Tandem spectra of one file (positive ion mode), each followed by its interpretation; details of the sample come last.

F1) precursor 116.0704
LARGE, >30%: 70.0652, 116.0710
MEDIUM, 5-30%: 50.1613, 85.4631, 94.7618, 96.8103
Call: Ion C5H10NO2+, likely [M+H]+ of C5H9NO2; structure open. Likely class: Carboxylic acids and derivatives. This scan alone may not settle the call. tR 109 s. Collision energy 50.
Possible structures for C5H9NO2 [M+H]+ (probability): Proline, O=C(O)C1CCCN1 0.33; none of these 0.67
Peak assignments: 70.0652: C4H8N+ loss of CH2O2; 116.0710: C5H10NO2+ precursor

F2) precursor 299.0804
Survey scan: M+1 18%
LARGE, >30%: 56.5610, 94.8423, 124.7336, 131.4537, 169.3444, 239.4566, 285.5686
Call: Ion formula C11H15N4O4S+; adduct and structure open. This scan alone may not settle the call. Much of the strong signal is not assigned to this ion. tR 109 s. Collision energy 50.

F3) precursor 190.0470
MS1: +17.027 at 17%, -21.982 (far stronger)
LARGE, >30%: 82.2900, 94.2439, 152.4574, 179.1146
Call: Ion formula C8H9NNaO3+; adduct and structure open. This ion alone may not settle the call. Much of the strong signal is not assigned to this ion. tR 111 s. Collision energy 50.

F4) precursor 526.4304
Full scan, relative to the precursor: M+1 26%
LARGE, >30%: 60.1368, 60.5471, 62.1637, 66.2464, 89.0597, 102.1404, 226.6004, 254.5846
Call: Best ion formula, uncertain: C27H60NO8+. This scan alone may not settle the call. Much of the strong signal is not assigned to this ion. tR 111 s. Collision energy 50.

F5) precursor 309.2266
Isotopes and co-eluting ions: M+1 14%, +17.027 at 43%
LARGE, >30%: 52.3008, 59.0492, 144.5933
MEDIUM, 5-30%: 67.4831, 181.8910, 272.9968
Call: Ion C15H33O6+, likely [M+H]+ of C15H32O6; structure open. Much of the strong signal is not assigned to this ion. tR 110 s. Collision energy 50.

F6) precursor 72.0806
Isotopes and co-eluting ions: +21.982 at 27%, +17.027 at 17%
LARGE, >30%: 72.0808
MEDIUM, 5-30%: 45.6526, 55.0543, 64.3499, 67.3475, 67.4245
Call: Ion formula C4H10N+; adduct and structure open. This scan alone may not settle the call. tR 110 s. Collision energy 50.

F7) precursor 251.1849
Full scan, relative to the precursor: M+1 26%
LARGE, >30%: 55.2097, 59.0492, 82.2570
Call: Ion formula C12H27O5+; adduct and structure open. This scan alone may not settle the call. tR 110 s. Collision energy 50.
Possible structures for C12H26O5 [M+H]+ (probability): Tetrapropylene glycol, CC(O)COC(C)COC(C)COC(C)CO 0.30; none of these 0.70
Peak assignments: 59.0492: C3H7O+

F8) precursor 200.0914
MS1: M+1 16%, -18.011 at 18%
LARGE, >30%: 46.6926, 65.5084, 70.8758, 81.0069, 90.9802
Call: Ion formula C9H14NO4+; adduct and structure open. This scan alone may not settle the call. Much of the strong signal is not assigned to this ion. tR 110 s. Collision energy 50.

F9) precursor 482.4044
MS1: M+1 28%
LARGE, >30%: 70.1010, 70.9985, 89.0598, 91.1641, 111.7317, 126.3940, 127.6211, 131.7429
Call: Ion formula C25H56NO7+; adduct and structure open. This scan alone may not settle the call. Much of the strong signal is not assigned to this ion. tR 108 s. Collision energy 50.

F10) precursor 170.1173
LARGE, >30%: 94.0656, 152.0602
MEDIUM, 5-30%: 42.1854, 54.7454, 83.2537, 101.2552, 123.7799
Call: Best ion formula, uncertain: C9H16NO2+. Much of the strong signal is not assigned to this ion. The spectrum may be mixed. tR 108 s. Collision energy 50.

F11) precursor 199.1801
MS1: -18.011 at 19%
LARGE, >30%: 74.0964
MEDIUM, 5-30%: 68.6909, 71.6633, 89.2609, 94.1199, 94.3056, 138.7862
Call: Ion formula C11H23N2O+; adduct and structure open. This scan alone may not settle the call. tR 109 s. Collision energy 50.

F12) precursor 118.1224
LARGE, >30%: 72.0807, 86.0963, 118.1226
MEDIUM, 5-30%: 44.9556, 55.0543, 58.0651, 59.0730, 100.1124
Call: Ion C6H16NO+, likely [M+H]+ of C6H15NO; structure open. The spectrum may be mixed. tR 110 s. Collision energy 50.
Peak assignments: 55.0543: C4H7+ loss of C2H9NO; 58.0651: C3H8N+ loss of C3H8O; 72.0807: C4H10N+ loss of C2H6O; 86.0963: C5H12N+ loss of CH4O; 100.1124: C6H14N+ loss of H2O; 118.1226: C6H16NO+ precursor

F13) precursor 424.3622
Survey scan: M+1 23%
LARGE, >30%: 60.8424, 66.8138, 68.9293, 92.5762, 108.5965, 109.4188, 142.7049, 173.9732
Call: Best ion formula, uncertain: C22H50NO6+. This scan alone may not settle the call. Much of the strong signal is not assigned to this ion. tR 111 s. Collision energy 50.

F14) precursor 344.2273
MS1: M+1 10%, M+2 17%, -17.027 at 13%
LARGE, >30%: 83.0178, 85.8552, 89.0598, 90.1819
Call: Best ion formula, uncertain: C14H34NO8+. This scan alone may not settle the call. Much of the strong signal is not assigned to this ion. tR 111 s. Collision energy 50.

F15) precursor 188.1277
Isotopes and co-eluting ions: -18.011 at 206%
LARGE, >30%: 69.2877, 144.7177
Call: Ion formula C9H18NO3+; adduct and structure open. This scan alone may not settle the call. Much of the strong signal is not assigned to this ion. tR 109 s. Collision energy 50.

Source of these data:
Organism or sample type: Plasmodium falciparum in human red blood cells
Acquired on: Thermo Orbitrap Exploris 240
This injection: material: red blood cells; time: 8 h; health: infected; strain: PfD7-GFP; treatment: vehicle (DMSO); chromatography: HILIC; Atlantis Premier BEH Z-HILIC (100 x 2.1mm, 1.7um)
Dataset: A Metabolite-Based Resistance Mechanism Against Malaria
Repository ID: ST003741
